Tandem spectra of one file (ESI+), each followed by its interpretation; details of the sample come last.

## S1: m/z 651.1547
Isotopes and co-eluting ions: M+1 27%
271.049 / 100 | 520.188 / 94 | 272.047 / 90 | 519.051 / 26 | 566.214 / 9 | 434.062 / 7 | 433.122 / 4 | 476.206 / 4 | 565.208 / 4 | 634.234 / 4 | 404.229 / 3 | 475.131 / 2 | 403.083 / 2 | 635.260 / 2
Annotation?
The ion is C29H31O17+. A better scan would help confirm this. Some main peaks are unassigned, so the spectrum may be mixed. RT = 55.2 min Collision energy 35.

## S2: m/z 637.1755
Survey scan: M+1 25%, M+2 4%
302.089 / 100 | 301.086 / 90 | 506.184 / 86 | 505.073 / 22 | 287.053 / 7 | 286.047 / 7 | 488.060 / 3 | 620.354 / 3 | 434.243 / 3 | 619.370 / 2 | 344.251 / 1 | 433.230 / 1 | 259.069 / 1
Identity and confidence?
Ion formula probably C29H33O16+. A better scan would help confirm this. Some main peaks are unassigned, so the spectrum may be mixed. RT = 53.2 min Collision energy 35.

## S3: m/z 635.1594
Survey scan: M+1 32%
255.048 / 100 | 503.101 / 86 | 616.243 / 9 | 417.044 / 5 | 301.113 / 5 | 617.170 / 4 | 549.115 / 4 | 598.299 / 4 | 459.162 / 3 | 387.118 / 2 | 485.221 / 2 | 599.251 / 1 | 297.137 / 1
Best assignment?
Tentative formulas, best first: C23H32N4O15P+ (76% of fragment height); C21H37N2O16P2+ (79% of fragment height). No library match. RT = 53.5 min Collision energy 35.

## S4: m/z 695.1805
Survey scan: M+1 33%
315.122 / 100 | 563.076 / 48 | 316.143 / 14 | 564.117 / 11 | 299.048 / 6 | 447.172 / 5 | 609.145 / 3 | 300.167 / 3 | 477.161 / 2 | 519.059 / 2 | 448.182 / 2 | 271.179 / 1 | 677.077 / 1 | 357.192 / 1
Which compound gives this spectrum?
Tentative formulas, best first: C25H36N4O17P+ (97% of fragment height). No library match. RT = 53.0 min Collision energy 35.

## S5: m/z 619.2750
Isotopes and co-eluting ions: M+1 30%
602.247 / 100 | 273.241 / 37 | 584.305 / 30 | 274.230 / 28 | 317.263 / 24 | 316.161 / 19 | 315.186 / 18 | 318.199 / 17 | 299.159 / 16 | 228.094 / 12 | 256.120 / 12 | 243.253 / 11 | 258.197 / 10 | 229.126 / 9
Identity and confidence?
No confident formula. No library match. RT = 55.2 min Collision energy 35.

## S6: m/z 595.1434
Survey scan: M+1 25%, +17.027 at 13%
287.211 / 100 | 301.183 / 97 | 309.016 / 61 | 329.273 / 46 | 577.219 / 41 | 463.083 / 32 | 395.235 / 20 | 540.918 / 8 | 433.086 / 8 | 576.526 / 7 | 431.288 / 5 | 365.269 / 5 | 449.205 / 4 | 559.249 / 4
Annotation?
Ion formula probably C30H27O13+. A better scan would help confirm this. Some main peaks are unassigned, so the spectrum may be mixed. RT = 54.5 min Collision energy 35.

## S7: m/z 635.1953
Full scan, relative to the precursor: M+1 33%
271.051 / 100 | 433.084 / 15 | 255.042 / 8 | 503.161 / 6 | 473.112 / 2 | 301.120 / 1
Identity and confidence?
Tentative formulas, best first: C23H40O18P+ (100% of fragment height). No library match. RT = 54.5 min Collision energy 35.

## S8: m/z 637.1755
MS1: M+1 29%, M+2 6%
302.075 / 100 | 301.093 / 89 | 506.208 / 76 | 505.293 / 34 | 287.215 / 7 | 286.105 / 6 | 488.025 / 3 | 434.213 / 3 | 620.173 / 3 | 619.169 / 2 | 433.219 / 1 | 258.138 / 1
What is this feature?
Ion formula probably C29H33O16+. A better scan would help confirm this. RT = 53.1 min Collision energy 35.

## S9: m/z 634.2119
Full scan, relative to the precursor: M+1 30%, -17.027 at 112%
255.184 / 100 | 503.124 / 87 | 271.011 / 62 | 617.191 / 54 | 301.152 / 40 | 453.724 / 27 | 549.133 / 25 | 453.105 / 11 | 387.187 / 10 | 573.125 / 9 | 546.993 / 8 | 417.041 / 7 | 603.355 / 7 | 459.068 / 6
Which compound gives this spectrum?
No confident formula. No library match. RT = 55.6 min Collision energy 35.

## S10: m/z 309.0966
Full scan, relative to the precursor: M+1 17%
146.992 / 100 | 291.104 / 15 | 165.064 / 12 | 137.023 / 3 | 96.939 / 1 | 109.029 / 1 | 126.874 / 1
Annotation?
Tentative formulas, best first: C15H17O7+ (57% of fragment height). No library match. RT = 54.9 min Collision energy 35.

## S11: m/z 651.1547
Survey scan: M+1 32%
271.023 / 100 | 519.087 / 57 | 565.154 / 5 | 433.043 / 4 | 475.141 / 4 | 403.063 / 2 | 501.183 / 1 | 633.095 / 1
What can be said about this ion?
Tentative formulas, best first: C23H32N4O16P+ (96% of fragment height). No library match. RT = 53.8 min Collision energy 35.

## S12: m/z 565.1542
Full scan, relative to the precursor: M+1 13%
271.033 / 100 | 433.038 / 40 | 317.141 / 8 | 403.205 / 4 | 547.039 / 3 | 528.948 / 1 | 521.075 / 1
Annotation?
The ion is C26H29O14+. A better scan would help confirm this. Some main peaks are unassigned, so the spectrum may be mixed. RT = 54.1 min Collision energy 35.

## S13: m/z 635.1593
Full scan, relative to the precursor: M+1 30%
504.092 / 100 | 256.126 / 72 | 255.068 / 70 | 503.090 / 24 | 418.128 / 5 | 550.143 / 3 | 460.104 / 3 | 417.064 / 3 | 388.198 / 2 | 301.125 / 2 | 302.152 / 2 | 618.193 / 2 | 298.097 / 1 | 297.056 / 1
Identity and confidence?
Tentative formulas, best first: C23H32N4O15P+ (95% of fragment height). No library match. RT = 53.6 min Collision energy 35.

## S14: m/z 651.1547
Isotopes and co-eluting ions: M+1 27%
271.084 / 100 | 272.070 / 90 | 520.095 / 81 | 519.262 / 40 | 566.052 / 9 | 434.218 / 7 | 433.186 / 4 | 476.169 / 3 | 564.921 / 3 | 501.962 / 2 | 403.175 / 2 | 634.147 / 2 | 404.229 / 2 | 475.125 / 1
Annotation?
The ion is C29H31O17+. A better scan would help confirm this. RT = 53.3 min Collision energy 35.

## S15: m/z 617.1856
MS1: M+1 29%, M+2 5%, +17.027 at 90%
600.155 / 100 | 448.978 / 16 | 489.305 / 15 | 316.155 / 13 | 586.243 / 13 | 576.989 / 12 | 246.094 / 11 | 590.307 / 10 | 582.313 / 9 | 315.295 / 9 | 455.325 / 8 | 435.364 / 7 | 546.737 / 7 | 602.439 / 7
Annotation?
Tentative formulas, best first: C28H37BrF3N2O5+ (33% of fragment height). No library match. RT = 55.6 min Collision energy 35.

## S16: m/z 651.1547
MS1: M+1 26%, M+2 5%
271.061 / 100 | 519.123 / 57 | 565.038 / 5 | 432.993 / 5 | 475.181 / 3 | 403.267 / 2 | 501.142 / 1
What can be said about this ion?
Tentative formulas, best first: C23H32N4O16P+ (86% of fragment height). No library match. RT = 53.1 min Collision energy 35.

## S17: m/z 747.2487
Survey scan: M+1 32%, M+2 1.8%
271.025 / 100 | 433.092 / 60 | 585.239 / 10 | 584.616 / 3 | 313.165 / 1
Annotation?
Tentative formulas, best first: C36H43O17+ (93% of fragment height). The first would be C36H42O17 as [M+H]+. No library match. RT = 55.8 min Collision energy 35.

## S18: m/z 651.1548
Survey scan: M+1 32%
271.066 / 100 [C8H15O10+] | 519.179 / 59 | 565.120 / 5 [C25H25O15+ loss of C4H6O2] | 433.121 / 5 | 475.214 / 4 | 403.216 / 2 | 501.156 / 2
Which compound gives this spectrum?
Ion formula probably C29H31O17+. Estimated probability 0.61. RT = 53.1 min Collision energy 35.
Chance of each structure: O=C(O)CC(=O)OCC1(O)COC(OC2C(Oc3cc(O)c4c(=O)cc(-c5ccc(O)cc5)oc4c3)OC(CO)C(O)C2O)C1O as [M+H]+ (0.04) | Malonylapiin, O=C(O)CC(=O)OCC1OC(Oc2cc(O)c3c(=O)cc(-c4ccc(O)cc4)oc3c2)C(OC2OCC(O)(CO)C2O)C(O)C1O as [M+H]+ (0.04) | O=C(O)CC(=O)OCC1OC(Oc2cc3c(O)cc(O)cc3[o+]c2-c2ccc(O)cc2)C(OC2OCC(O)C(O)C2O)C(O)C1O as [M]+ (0.03) | something else (0.89)

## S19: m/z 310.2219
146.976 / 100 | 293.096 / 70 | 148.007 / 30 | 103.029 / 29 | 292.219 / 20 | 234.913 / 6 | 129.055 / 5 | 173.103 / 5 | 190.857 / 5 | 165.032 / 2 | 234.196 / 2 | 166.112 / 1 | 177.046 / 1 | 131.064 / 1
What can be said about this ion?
No confident formula. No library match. The spectrum may be mixed. RT = 55.2 min Collision energy 35.

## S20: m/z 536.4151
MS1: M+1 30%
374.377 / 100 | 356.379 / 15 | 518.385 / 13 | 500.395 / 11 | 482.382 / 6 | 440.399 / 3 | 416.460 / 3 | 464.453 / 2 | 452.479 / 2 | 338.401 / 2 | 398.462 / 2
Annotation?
Mass differences fit 2 H2O to 500.395. Tentative formulas, best first: C28H58NO8+ (49% of fragment height). The first would be C28H54O8 as [M+NH4]+. Assuming C28H58NO8+: fragment formulas: 500.395 C28H54NO6+, 482.382 C28H52NO5+, 374.377 C26H48N+. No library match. RT = 54.7 min Collision energy 35.

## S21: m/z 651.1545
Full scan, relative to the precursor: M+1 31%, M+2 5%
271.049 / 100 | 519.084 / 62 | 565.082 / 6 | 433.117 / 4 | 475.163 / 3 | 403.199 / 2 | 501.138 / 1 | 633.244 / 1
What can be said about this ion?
Tentative formulas, best first: C23H32N4O16P+ (96% of fragment height). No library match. RT = 55.6 min Collision energy 35.

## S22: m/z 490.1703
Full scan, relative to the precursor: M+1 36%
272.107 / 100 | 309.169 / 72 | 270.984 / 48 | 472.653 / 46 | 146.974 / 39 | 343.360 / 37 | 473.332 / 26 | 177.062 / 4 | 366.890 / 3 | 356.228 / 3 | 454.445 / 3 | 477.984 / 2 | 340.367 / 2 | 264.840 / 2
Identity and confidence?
Tentative formulas, best first: C16H34N3O10P2+ (48% of fragment height). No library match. RT = 56.0 min Collision energy 35.

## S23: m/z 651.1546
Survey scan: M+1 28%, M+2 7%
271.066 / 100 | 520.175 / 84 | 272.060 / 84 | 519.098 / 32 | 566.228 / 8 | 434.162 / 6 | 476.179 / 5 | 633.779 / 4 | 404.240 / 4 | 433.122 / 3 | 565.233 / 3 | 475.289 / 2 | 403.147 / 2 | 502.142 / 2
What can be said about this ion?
The ion is C29H31O17+. A better scan would help confirm this. RT = 55.1 min Collision energy 35.

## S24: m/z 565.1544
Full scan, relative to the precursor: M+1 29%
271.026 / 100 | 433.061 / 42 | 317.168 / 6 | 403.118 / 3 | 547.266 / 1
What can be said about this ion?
Ion formula probably C26H29O14+. A better scan would help confirm this. RT = 53.1 min Collision energy 35.

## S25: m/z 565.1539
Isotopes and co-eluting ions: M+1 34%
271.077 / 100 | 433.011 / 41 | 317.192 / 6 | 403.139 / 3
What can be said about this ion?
Ion formula probably C26H29O14+. RT = 53.2 min Collision energy 35.

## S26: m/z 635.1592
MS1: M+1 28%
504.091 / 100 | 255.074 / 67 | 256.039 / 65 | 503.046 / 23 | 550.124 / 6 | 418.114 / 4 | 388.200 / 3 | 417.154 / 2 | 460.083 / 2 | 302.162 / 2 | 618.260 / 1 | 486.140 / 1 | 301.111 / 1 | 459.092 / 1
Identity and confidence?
Tentative formulas, best first: C23H32N4O15P+ (98% of fragment height). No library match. RT = 53.6 min Collision energy 35.

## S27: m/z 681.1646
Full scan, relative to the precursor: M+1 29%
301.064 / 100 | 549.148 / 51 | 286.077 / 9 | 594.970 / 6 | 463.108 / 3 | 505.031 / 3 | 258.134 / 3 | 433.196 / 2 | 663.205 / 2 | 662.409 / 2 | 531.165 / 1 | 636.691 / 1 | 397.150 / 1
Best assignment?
Tentative formulas, best first: C24H34N4O17P+ (82% of fragment height). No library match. RT = 54.7 min Collision energy 35.

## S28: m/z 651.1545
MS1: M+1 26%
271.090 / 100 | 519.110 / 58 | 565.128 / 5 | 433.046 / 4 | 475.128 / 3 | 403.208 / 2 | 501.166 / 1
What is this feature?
Tentative formulas, best first: C23H32N4O16P+ (100% of fragment height). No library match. RT = 53.7 min Collision energy 35.

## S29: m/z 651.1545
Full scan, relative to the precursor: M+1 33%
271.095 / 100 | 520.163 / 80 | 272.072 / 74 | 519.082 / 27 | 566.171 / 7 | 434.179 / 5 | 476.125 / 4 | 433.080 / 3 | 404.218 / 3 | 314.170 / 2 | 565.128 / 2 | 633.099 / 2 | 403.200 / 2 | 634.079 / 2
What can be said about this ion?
The ion is C29H31O17+. A better scan would help confirm this. RT = 55.1 min Collision energy 35.

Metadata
Listed for the study as a whole: Petroselinum crispum, blank sample
Mass spectrometer: LTQ-FT (Thermo Fisher Scientific)
Sample metadata: organism: Petroselinum crispum; cultivar: Paramount; treatment: greenhouse grown; tissue: shoot
Study: LC-MS analysis of parsley
